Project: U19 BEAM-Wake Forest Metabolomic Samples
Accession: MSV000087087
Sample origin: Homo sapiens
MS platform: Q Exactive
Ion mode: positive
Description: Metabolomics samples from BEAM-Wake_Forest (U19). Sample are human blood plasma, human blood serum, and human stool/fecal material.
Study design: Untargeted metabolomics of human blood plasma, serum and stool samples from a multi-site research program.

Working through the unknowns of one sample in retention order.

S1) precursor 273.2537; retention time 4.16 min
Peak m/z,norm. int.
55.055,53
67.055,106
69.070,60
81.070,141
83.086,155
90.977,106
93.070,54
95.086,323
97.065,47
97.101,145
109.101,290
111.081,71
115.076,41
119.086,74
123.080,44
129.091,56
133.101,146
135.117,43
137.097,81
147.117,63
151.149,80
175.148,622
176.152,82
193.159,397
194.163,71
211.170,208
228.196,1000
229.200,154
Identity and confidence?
Neutral losses: C2H7N to 228.196. Fragments with one fitting formula: 151.149 C11H19+, 129.091 C7H13O2+, 109.101 C8H13+, 97.101 C7H13+, 95.086 C7H11+, 83.086 C6H11+, 81.070 C6H9+, 69.070 C5H9+, 67.055 C5H7+, 55.055 C4H7+. Ranked ion formulas (unconfirmed): C15H33N2O2+ (63% of fragment height). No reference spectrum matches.

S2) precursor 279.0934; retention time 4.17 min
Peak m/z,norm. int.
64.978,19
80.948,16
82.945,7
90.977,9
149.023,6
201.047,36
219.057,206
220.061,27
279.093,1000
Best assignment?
Best ion formula, uncertain: C18H16OP+.

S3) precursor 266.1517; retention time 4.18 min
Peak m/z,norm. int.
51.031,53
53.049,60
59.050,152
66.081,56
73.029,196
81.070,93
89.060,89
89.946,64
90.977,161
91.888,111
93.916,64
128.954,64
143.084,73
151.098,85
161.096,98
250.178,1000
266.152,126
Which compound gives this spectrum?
Ion formula C13H25KNO2+; adduct and structure open. Another ion of the same compound would help confirm this. Some main peaks are unassigned, so the spectrum may be mixed.
